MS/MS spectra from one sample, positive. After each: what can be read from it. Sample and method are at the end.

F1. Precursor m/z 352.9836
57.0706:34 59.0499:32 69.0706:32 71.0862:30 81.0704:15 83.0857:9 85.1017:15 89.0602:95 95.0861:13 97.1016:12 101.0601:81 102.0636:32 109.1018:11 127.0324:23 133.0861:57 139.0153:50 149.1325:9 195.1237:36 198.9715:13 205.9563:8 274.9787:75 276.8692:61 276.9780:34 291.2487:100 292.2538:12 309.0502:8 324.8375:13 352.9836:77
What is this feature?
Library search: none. Formula: undetermined. Small ions: 149.1325 C11H17+, 133.0861 C6H13O3+, 109.1018 C8H13+, 101.0601 C5H9O2+, 97.1016 C7H13+, 95.0861 C7H11+, 89.0602 C4H9O2+, 85.1017 C6H13+, 83.0857 C6H11+, 81.0704 C6H9+, 71.0862 C5H11+, 69.0706 C5H9+, 59.0499 C3H7O+, 57.0706 C4H9+. Commonly read as 133.0861 (polyethylene glycol unit), 89.0602 (polyethylene glycol unit), though other structures fit. It comes off at 804 s.

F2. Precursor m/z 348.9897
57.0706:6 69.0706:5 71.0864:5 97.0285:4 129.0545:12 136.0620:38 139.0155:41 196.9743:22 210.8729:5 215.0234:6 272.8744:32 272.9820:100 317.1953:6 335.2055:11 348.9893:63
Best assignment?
[M+Na]+ of C9H18Cl3O4P; probably Tris(1-chloro-2-propyl)phosphate, CC(CCl)OP(=O)(OC(C)CCl)OC(C)CCl or a near isomer. It comes off at 807 s.

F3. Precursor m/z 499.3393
59.0499:10[C3H7O+] 274.9529:5 467.3130:100[C28H44NaO4+ loss of CH4O] 468.3161:16 499.3402:43[C29H48NaO5+ (precursor)]
Best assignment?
C29H48NaO5+; most likely C29H48O5 as [M+Na]+. No structure assigned. Estimated probability 0.73. It comes off at 807 s.

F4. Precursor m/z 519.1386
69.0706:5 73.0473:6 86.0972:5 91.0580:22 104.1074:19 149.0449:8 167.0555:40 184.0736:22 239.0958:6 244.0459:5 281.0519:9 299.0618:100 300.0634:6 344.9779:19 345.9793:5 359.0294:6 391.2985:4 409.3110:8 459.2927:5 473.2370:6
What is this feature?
Reads as siloxane background ion. Estimated probability 0.95. It comes off at 805 s.

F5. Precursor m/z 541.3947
57.0342:9[C3H5O+] 59.0499:100[C3H7O+] 101.0600:23[C5H9O2+] 117.0911:23[C6H13O2+]
Identity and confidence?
Likely PPG (9), CC(O)COC(C)COC(C)COC(C)COC(C)COC(C)COC(C)COC(C)COC(C)CO (C27H56O10, [M+H]+). Likely class: Organooxygen compounds. Estimated probability 0.71. It comes off at 806 s.
Structure candidates for C27H56O10 [M+H]+, most likely first: 0.71 PPG (9), CC(O)COC(C)COC(C)COC(C)COC(C)COC(C)COC(C)COC(C)COC(C)CO | 0.29 other

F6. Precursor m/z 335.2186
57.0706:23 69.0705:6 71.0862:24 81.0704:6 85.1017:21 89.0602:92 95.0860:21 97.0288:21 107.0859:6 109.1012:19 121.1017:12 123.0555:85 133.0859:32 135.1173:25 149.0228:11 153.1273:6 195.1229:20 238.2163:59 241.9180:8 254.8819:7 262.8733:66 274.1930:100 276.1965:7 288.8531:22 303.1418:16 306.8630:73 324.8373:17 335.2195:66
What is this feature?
Best ion formula, uncertain: C18H32NaO4+. The call may need more than this one scan. It comes off at 803 s.

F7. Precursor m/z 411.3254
57.0707:17[C4H9+] 59.0500:28[C3H7O+] 69.0706:40[C5H9+] 81.0706:28[C6H9+] 93.0703:15[C7H9+] 95.0860:44[C7H11+] 97.0650:11[C6H9O+] 101.0602:18[C5H9O2+] 107.0860:19[C8H11+] 109.1015:72[C8H13+] 119.0861:18[C9H11+] 121.1015:23[C9H13+] 123.1170:20[C9H15+] 133.1012:17[C10H13+] 135.1169:23[C10H15+] 145.1018:15[C11H13+] 147.1163:26[C11H15+] 149.1327:30[C11H17+] 171.1164:29[C13H15+] 173.1331:24[C13H17+] 199.1487:47[C15H19+] 227.1794:23[C17H23+ loss of C11H20O2] 265.1953:12[C20H25+ loss of C8H18O2] 271.2269:100 313.2523:23[C22H33O+ loss of C6H10O] 375.3025:29 393.3152:81[C28H41O+ loss of H2O] 411.3275:70[C28H43O2+ (precursor)]
Which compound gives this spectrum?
Best ion formula, uncertain: C28H43O2+. Estimated probability 0.86. It comes off at 804 s.

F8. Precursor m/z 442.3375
57.0342:7[C3H5O+] 59.0499:100[C3H7O+] 117.0911:39[C6H13O2+] 175.1331:8[C9H19O3+]
What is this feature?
Likely PPG (7), CC(O)COC(C)COC(C)COC(C)COC(C)COC(C)COC(C)CO (C21H44O8, [M+NH4]+). Estimated probability 0.83. It comes off at 805 s.
Structure candidates for C21H44O8 [M+NH4]+, most likely first: 0.83 PPG (7), CC(O)COC(C)COC(C)COC(C)COC(C)COC(C)COC(C)CO | 0.03 CC(O)COCC(C)OCC(C)OCC(C)OCC(C)OCC(C)OCC(C)O | 0.14 other

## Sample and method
Organism: Bathymodiolus azoricus
Mass spectrometer: Q Exactive
Preparation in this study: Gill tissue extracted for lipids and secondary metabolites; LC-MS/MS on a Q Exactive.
Run details: material: gill tissue
Title: Bathymodiolus comp
Accession: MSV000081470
